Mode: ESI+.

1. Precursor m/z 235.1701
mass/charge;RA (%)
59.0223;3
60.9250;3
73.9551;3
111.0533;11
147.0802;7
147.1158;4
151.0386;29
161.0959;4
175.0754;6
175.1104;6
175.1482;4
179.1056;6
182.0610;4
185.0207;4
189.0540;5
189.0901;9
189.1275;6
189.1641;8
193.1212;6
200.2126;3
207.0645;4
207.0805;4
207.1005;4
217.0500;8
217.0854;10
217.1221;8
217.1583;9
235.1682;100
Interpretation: Neutral losses: H2O to 217.1583, CH2O2 to 189.1641, C2H6O to 189.1275, C2H4O2 to 175.1482. Low-mass fragments fit 147.1158 C11H15+. Formula: undetermined. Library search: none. RT 0.2 min.

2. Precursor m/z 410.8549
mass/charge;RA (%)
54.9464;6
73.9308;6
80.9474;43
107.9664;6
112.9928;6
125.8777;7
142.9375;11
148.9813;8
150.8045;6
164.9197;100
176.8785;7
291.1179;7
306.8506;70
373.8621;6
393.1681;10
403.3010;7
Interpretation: Likely inorganic or metal-containing ion. (p = 0.65). RT 0.6 min.

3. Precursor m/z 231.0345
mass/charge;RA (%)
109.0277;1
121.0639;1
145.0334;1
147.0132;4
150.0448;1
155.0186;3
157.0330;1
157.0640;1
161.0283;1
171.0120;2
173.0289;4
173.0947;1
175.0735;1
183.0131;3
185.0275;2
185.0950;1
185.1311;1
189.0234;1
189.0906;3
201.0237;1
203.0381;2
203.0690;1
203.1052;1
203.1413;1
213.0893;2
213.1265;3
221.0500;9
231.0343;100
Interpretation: Neutral losses: CH2O to 201.0237, C2H2O to 189.0234. Formula: undetermined. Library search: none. RT 0.7 min.

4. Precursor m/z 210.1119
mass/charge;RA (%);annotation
70.0653;1;
121.0881;1;
128.0700;1;C6H10NO2+ loss of C5H6O
138.0544;1;
148.1111;1;C10H14N+ loss of CH2O3
150.0537;1;
150.0901;1;C9H12NO+ loss of C2H4O2
152.0704;2;C8H10NO2+ loss of C3H6O
152.1056;1;C9H14NO+ loss of C2H2O2
164.0701;4;C9H10NO2+ loss of C2H6O
164.1063;19;C10H14NO+ loss of CH2O2
174.0908;2;C11H12NO+ loss of 2 H2O
178.0850;1;C10H12NO2+ loss of CH4O
181.0952;1;
182.0435;1;
182.0802;2;C9H12NO3+ loss of C2H4
182.1005;4;
192.0648;14;
192.1008;12;C11H14NO2+ loss of H2O
192.1352;2;
210.1112;100;C11H16NO3+ precursor
Interpretation: Ion C11H16NO3+, likely [M+H]+ of C11H15NO3; structure open. (p = 0.89). RT 1.1 min.

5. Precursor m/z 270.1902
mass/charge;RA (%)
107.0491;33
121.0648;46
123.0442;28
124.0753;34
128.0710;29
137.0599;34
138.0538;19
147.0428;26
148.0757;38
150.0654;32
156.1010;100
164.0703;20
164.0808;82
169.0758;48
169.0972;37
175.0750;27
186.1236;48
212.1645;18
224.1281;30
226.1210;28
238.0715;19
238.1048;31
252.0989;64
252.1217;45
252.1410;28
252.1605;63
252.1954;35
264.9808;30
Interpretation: The ion is C11H28NO6+. A better scan would help confirm this. RT 3.0 min.

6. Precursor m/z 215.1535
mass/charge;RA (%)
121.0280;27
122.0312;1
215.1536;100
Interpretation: Best ion formula, uncertain: C14H19N2+. RT 4.8 min.

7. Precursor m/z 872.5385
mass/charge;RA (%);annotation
87.0435;26;C4H7O2+
89.0591;100;C4H9O2+
107.0697;6;C4H11O3+
117.0903;4;
131.0696;10;C6H11O3+
133.0853;94;C6H13O3+
175.0955;4;
177.1113;15;C8H17O4+
Interpretation: Likely OCCOCCOCCOCCOCCOCCOCCOCCOCCOCCOCCOCCOCCOCCOCCOCCOCCOCCOCCO (C38H78O20, [M+NH4]+). (p = 0.73). RT 4.8 min.
Chance of each structure for C38H78O20 [M+NH4]+: 73% OCCOCCOCCOCCOCCOCCOCCOCCOCCOCCOCCOCCOCCOCCOCCOCCOCCOCCOCCO | 27% not listed

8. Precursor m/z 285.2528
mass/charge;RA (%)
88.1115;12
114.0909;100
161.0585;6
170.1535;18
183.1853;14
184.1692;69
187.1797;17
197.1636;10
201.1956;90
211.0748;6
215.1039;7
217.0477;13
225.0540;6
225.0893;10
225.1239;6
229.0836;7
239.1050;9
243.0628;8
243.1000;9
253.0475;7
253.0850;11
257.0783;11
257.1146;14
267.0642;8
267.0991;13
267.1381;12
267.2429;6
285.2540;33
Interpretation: Tentative formulas, best first: C16H33N2O2+, score 0.90. Top candidate: [M+H]+ of C16H32N2O2. Under C16H33N2O2+: main product ions: 267.2429 C16H31N2O+, 201.1956 C11H25N2O+, 197.1636 C11H21N2O+, 187.1797 C10H23N2O+, 184.1692 C11H22NO+, 183.1853 C11H23N2+, 170.1535 C10H20NO+, 114.0909 C6H12NO+, 88.1115 C5H14N+. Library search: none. RT 6.8 min.

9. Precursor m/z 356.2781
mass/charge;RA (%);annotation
58.0628;2;
58.0658;8;C3H8N+
81.0700;1;C6H9+
84.0802;1;C5H10N+
123.1164;14;C9H15+
140.1430;10;C9H18N+
160.0377;1;
162.0658;2;
217.1429;3;C11H21O4+
230.1155;1;
242.0036;1;
247.1432;12;
324.2326;1;
356.2798;100;C20H38NO4+ precursor
Interpretation: Ion C20H38NO4+, likely [M+H]+ of C20H37NO4; structure open. A better scan would help confirm this. (p = 0.92). RT 6.9 min.
Chance of each structure for C20H37NO4 [M+H]+: 16% COC(=O)CCCCCCCCC(=O)OC1CC(C)(C)NC(C)(C)C1 (in silico) | 84% not listed

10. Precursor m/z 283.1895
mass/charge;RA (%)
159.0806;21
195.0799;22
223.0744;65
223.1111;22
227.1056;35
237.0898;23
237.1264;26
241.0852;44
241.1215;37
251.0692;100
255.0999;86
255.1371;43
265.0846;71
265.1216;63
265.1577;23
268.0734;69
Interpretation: The ion is C16H27O4+. A better scan would help confirm this. RT 7.5 min.

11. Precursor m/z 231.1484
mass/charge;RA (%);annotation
130.0284;7;
147.0549;23;C8H7N2O+ loss of C6H12
161.0960;1;
207.0235;1;
213.1284;1;
225.0340;1;
231.1495;100;C14H19N2O+ precursor
Interpretation: [M+H]+ of C14H18N2O; best candidate, uncertain: 4-cyano-N-hexylbenzamide, CCCCCCNC(=O)c1ccc(C#N)cc1. (p = 0.50). RT 8.1 min.
Chance of each structure for C14H18N2O [M+H]+: 50% 4-cyano-N-hexylbenzamide, CCCCCCNC(=O)c1ccc(C#N)cc1 | 50% not listed

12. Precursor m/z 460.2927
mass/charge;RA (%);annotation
69.0518;33;
71.0178;34;
81.0694;35;C6H9+
88.9768;30;
89.0592;34;C4H9O2+
95.0847;64;C7H11+
109.0644;55;C7H9O+
109.1004;77;C8H13+
119.8822;36;
121.1004;100;C9H13+
123.0797;77;C8H11O+
123.1166;36;C9H15+
127.1115;37;C8H15O+
133.0849;41;C6H13O3+
139.0746;56;C8H11O2+
149.1319;37;C11H17+
161.1310;36;C12H17+
165.1267;37;C11H17O+
212.1505;40;
227.1453;38;C13H23OS+
309.1524;34;
379.7862;35;
416.3222;39;
442.2319;56;
442.2886;55;
442.3346;72;
455.9949;55;
Interpretation: Best ion formula, uncertain: C20H46NO8S+. The call may need more than this one scan. (p = 0.66). RT 9.6 min.
Chance of each structure for C20H42O8S [M+NH4]+: 34% CCCCCCCCCCCCOCCOCCOCCOCCOS(=O)(=O)O | 66% not listed

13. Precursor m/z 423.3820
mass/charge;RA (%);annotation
109.1007;81;C8H13+
123.1165;88;C9H15+
151.1475;60;C11H19+
405.3690;100;
Interpretation: Ion C27H51O3+, likely [M+H]+ of C27H50O3; structure open. (p = 0.70). RT 11.0 min.

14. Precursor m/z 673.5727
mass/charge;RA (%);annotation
51.9768;5;
57.0702;5;C4H9+
66.0149;5;
82.1088;5;
94.9370;6;
97.0638;5;C6H9O+
123.0413;25;C5H8NaO2+
137.0565;12;C6H10NaO2+
177.7878;7;
236.1787;6;
302.6715;6;
443.0114;6;
457.4370;6;C30H58NaO+
501.4627;97;C32H62NaO2+
544.6703;6;
559.5036;100;C35H68NaO3+
573.5202;82;
613.5444;13;
615.5271;30;
Interpretation: Best ion formula, uncertain: C41H78NaO5+. This ion alone may not settle the call. (p = 0.69). RT 12.8 min.

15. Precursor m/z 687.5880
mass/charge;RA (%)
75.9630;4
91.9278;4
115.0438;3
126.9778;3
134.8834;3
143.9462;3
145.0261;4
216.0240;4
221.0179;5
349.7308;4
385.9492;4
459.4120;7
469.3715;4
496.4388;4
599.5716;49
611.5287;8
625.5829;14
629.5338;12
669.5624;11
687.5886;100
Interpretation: Likely inorganic or metal-containing ion. (p = 0.65). RT 13.1 min.

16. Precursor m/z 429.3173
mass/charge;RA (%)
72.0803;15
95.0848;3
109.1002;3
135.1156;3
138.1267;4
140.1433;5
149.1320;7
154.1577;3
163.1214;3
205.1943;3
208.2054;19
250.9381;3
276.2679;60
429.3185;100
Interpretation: Low-mass fragments fit 149.1320 C11H17+, 140.1433 C9H18N+, 138.1267 C9H16N+, 72.0803 C4H10N+. Formula: undetermined. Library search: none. RT 13.9 min.

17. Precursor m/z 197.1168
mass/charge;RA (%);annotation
95.0853;7;C7H11+
97.0647;7;C6H9O+
107.0854;9;C8H11+ loss of C3H6O3
109.0643;7;C7H9O+ loss of C4H8O2
109.1010;7;C8H13+ loss of C3H4O3
113.0591;8;C6H9O2+ loss of C5H8O
113.1069;8;
119.0849;4;C9H11+ loss of C2H6O3
123.0803;13;C8H11O+ loss of C3H6O2
125.0597;5;C7H9O2+ loss of C4H8O
133.1008;9;C10H13+ loss of CH2O2 + H2O
135.1162;21;C10H15+ loss of CH2O3
137.0593;12;C8H9O2+ loss of C3H8O
137.0956;27;C9H13O+ loss of C2H4O2
139.0745;8;C8H11O2+ loss of C3H6O
151.0382;8;
151.0745;14;C9H11O2+ loss of C2H6O
151.1115;14;C10H15O+ loss of CH2O2
155.0698;6;C8H11O3+ loss of C3H6
155.1063;9;C9H15O2+ loss of C2H2O
161.0948;18;C11H13O+ loss of 2 H2O
169.1003;9;
169.1206;5;
169.1328;8;
179.0692;17;
179.1062;64;C11H15O2+ loss of H2O
187.0546;8;
197.1173;100;C11H17O3+ precursor
Interpretation: [M+H]+ of C11H16O3; probably Loliolide, CC1(C)CC(O)CC2(C)OC(=O)C=C12 or a near isomer. (p = 0.80). RT 14.2 min.
Chance of each structure for C11H16O3 [M+H]+: 42% Loliolide, CC1(C)CC(O)CC2(C)OC(=O)C=C12 | 58% not listed

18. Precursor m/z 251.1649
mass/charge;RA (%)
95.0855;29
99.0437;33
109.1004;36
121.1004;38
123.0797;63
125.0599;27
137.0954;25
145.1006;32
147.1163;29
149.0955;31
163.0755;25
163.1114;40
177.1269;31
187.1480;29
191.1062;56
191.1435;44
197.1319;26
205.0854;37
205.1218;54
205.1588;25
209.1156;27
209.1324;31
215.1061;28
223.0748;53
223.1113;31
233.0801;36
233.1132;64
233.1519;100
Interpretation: Neutral losses: CH2O2 to 205.1588, C2H6O to 205.1218, C2H4O2 to 191.1435, CH2O2 + H2O to 187.1480. Low-mass fragments fit 163.1114 C11H15O+, 149.0955 C10H13O+, 147.1163 C11H15+, 145.1006 C11H13+, 137.0954 C9H13O+, 123.0797 C8H11O+, 121.1004 C9H13+, 109.1004 C8H13+, 99.0437 C5H7O2+, 95.0855 C7H11+. Formula: undetermined. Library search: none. RT 15.1 min.

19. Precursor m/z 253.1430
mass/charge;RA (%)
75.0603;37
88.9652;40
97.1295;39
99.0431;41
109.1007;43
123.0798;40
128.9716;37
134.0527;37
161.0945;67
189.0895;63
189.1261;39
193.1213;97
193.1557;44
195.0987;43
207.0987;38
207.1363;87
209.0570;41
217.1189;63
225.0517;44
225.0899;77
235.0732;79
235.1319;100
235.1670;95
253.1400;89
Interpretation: Best ion formula, uncertain: C14H21O4+. RT 15.2 min.

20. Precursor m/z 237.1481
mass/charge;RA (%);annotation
109.1003;9;C8H13+
121.1010;10;C9H13+
133.0643;9;C9H9O+
133.0999;9;C10H13+
135.0796;16;C9H11O+
135.1166;16;C10H15+
145.0997;17;C11H13+ loss of C3H8O3
149.0947;16;C10H13O+ loss of C4H8O2
161.1322;13;C12H17+ loss of C2H4O3
163.0748;19;C10H11O2+ loss of C4H10O
163.1110;20;C11H15O+ loss of C3H6O2
173.1310;8;C13H17+ loss of CH2O2 + H2O
177.0541;19;
177.0898;22;C11H13O2+ loss of C3H8O
177.1263;10;C12H17O+ loss of C2H4O2
181.1020;9;
191.0697;18;
191.1062;34;C12H15O2+ loss of C2H6O
191.1421;25;C13H19O+ loss of CH2O2
195.0641;9;
201.0924;9;
209.0588;22;
209.0957;31;
213.9218;16;
219.1017;35;
219.1365;34;C14H19O2+ loss of H2O
219.1727;14;
237.1472;100;C14H21O3+ precursor
Interpretation: The ion is C14H21O3+. (p = 0.98). RT 15.3 min.
Chance of each structure for C14H20O3 [M+H]+: 15% CC1CCC2C(C)C(=O)OC23CC(=O)CCC13 | 3% C=C(C)C1CCC2=CC(=O)C(O)C(C)C2(O)C1 | 82% not listed

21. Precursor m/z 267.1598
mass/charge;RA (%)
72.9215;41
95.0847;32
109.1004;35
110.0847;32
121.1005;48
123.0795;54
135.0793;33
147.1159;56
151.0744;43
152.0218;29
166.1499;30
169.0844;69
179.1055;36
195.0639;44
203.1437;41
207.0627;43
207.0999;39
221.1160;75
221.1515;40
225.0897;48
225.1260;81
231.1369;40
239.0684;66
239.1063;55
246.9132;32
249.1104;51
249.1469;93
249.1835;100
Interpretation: Neutral losses: CH2O2 + H2O to 203.1437. Low-mass fragments fit 147.1159 C11H15+, 123.0795 C8H11O+, 121.1005 C9H13+, 109.1004 C8H13+, 95.0847 C7H11+. Formula: undetermined. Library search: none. RT 15.5 min.

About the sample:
Source given for the study: environmental samples
Acquired on: LTQ Orbitrap Elite
Study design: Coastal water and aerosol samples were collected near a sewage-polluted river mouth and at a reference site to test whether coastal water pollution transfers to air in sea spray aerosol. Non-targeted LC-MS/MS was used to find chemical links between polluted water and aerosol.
Material: sea spray aerosol on filter
Project: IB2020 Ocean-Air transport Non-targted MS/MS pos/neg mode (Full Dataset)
